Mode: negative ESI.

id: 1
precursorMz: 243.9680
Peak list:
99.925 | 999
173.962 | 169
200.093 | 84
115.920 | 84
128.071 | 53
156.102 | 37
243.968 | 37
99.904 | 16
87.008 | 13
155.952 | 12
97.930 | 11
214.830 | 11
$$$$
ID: Reads as inorganic or metal-containing ion. The spectrum may be mixed. Retention time: 56 s. Collision energy 57.

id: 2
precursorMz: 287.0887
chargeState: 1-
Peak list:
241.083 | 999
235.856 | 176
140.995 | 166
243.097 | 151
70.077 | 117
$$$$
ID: Precursor loses CO2 to 243.097, CH2O2 to 241.083. Fragments: 243.097 C8H20O6P-, 241.083 C8H18O6P-, 140.995 C2H6O5P-. Ion formula probably C9H20O8P-. Retention time: 55 s. Collision energy 57.

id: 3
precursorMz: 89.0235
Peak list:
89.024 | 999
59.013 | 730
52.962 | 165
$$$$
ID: Precursor loses CH2O to 59.013. Ion C3H5O3-, likely [M-H]- of C3H6O3; structure open. This scan alone may not settle the call. Retention time: 52 s. Collision energy 57.
Candidates for C3H6O3 [M-H]-, with the chance of each: 3-hydroxypropionic acid, O=C(O)CCO: 5%; Methoxyacetic acid, COCC(=O)O: 3%; 3-(hydroxymethyl)oxiran-2-ol, OCC1OC1O: 3%; not listed: 89%

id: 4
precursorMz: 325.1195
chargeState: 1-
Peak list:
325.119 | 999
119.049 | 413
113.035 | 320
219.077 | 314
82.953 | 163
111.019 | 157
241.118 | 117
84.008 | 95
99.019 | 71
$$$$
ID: Main product ions: 219.077 C11H11N2O3-, 119.049 C8H7O-, 113.035 C4H5N2O2-. [M-H]- of C18H18N2O4; probably O=C1NC(Cc2ccc(O)cc2)C(=O)NC1Cc1ccc(O)cc1 or a near isomer. Retention time: 52 s. Collision energy 57.
Candidates for C18H18N2O4 [M-H]-, with the chance of each: O=C1NC(Cc2ccc(O)cc2)C(=O)NC1Cc1ccc(O)cc1: 81%; not listed: 19%

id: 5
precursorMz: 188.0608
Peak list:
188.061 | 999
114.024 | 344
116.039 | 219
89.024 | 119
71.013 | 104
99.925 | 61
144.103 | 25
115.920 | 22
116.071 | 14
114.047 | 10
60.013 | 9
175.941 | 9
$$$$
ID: No confident match or formula. Retention time: 55 s. Collision energy 57.

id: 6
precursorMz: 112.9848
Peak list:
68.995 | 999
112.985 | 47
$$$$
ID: Precursor loses CO2 to 68.995. [M-H]- of C2HF3O2, probably Trifluoroacetic acid, O=C(O)C(F)(F)F. This scan alone may not settle the call. Retention time: 55 s. Collision energy 57.
Candidates for C2HF3O2 [M-H]-, with the chance of each: Trifluoroacetic acid, O=C(O)C(F)(F)F: 77%; not listed: 23%

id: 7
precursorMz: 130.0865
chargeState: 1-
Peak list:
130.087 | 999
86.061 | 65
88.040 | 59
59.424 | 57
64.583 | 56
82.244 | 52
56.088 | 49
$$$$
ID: Precursor loses C3H6 to 88.040. Assigned ions: 88.040 C3H6NO2-, 86.061 C4H8NO-. Ion C6H12NO2-, likely [M-H]- of C6H13NO2; structure open. Retention time: 51 s. Collision energy 57.

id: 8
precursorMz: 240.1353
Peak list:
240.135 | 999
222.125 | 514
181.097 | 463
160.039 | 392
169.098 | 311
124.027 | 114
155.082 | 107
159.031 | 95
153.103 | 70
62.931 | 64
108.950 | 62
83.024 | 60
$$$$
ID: Precursor loses H2O to 222.125. Fragments: 222.125 C11H16N3O2-, 181.097 C9H13N2O2-, 169.098 C8H13N2O2-, 155.082 C7H11N2O2-. [M-H]- of C11H19N3O3; a weak lead is CC(C)CC1NC(=O)C(CCC(N)=O)NC1=O or something close to it. Retention time: 52 s. Collision energy 57.
Candidates for C11H19N3O3 [M-H]-, with the chance of each: CC(C)CC1NC(=O)C(CCC(N)=O)NC1=O: 57%; 3-(5-butan-2-yl-3,6-dioxopiperazin-2-yl)propanamide, CCC(C)C1NC(=O)C(CCC(N)=O)NC1=O (in silico): 4%; not listed: 39%

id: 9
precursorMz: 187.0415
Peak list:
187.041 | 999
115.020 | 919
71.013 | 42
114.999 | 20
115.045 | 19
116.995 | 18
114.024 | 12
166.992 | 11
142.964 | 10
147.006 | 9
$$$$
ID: Candidate ion formulas, none certain: C8H11O3S-, score 0.34. Retention time: 56 s. Collision energy 57.

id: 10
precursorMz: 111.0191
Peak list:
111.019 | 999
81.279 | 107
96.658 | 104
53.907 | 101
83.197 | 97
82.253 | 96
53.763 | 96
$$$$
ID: Ion formula probably C4H3N2O2-. This scan alone may not settle the call. Retention time: 55 s. Collision energy 57.

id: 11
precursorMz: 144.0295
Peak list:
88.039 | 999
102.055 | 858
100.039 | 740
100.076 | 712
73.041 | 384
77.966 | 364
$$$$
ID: Precursor loses CO2 to 100.039. Fragment formulas: 100.039 C4H6NO2-, 88.039 C3H6NO2-. Ion formula probably C5H6NO4-. The spectrum may be mixed. Retention time: 53 s. Collision energy 57.

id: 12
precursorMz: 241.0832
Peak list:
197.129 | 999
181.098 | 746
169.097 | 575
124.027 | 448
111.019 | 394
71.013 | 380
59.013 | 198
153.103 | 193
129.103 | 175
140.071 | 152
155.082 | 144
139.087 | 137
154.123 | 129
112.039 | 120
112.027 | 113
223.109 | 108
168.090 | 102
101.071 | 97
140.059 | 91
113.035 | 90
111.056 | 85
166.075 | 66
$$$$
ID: Ion formula probably C8H18O6P-. This ion alone may not settle the call. The spectrum may be mixed. Retention time: 53 s. Collision energy 57.

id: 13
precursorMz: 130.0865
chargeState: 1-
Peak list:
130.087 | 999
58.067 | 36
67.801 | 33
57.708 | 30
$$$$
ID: The ion is C6H12NO2-. This scan alone may not settle the call. Retention time: 56 s. Collision energy 57.

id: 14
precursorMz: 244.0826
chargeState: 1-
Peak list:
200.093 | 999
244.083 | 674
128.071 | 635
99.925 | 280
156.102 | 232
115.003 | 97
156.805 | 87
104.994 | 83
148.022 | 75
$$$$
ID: Precursor loses CO2 to 200.093. Peaks explained: 200.093 C9H14NO4-, 156.102 C8H14NO2-, 128.071 C6H10NO2-, 115.003 C4H3O4-. Ion formula probably C10H14NO6-. Retention time: 53 s. Collision energy 57.

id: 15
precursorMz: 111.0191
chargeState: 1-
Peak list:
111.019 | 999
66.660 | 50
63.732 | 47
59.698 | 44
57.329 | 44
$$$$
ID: Ion formula probably C4H3N2O2-. This scan alone may not settle the call. Retention time: 51 s. Collision energy 57.

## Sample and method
Instrument: Thermo Q Exactive HF hybrid Orbitrap
Study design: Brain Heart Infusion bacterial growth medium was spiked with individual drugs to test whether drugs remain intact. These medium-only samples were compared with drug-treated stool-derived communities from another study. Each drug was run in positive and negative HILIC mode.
Dose: 20 µM
Run type: medium control
Medium: Brain Heart Infusion
Material: bacterial growth medium
Treatment: Imipraminehydrochloride
Study: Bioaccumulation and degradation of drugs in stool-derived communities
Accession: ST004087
